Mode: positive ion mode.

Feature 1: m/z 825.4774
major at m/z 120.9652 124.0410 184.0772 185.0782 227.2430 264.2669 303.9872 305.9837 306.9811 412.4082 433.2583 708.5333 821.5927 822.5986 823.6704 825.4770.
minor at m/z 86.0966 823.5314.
Fragments with one fitting formula: 86.0966 C5H12N+. Retention time: 9.9 min.

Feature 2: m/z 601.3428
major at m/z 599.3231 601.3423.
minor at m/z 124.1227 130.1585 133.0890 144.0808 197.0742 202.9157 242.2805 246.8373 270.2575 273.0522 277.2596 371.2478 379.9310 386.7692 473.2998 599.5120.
Fragments with one fitting formula: 144.0808 C10H10N+, 130.1585 C8H20N+. Retention time: 10.0 min.

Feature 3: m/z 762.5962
major at m/z 184.0753 [C12H10NO+].
minor at m/z 87.0474 101.0707 107.1119 114.1382 120.9708 134.0887 185.0777 201.1108 [C10H17O4+] 277.2305 601.5222 [C39H69O4+ loss of C3H16NO4P] 621.4860 [C34H70O7P+ loss of C8H15NO] 623.5001 [C34H72O7P+ loss of C8H13NO] 624.4969 [C33H71NO7P+ loss of C9H14O] 625.5195 625.5621 677.4419 760.5779.
A weak lead: PC 34:0, C42H84NO8P, [M+H]+. Retention time: 10.1 min.

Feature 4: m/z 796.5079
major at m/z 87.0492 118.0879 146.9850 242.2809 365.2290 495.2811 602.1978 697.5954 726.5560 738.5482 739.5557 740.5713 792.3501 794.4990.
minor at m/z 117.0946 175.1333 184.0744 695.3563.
Not annotated. Retention time: 10.6 min.

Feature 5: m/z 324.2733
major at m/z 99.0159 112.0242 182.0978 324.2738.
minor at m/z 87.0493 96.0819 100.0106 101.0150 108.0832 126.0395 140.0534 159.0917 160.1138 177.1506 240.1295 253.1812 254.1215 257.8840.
Fragments with one fitting formula: 96.0819 C6H10N+. Retention time: 11.3 min.

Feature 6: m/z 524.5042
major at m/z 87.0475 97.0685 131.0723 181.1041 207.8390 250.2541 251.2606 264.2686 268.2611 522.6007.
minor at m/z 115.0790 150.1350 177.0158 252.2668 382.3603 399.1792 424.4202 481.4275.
A weak lead: Cer 33:1;O2, C33H65NO3, [M+H]+. Much of the strong signal is not assigned to this ion. Retention time: 11.9 min.

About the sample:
Mass spectrometer: maXis
Sample: run type: blank
Title: CF Strains ASM Media
Keywords: Cystic Fibrosis, isolates, pathogen
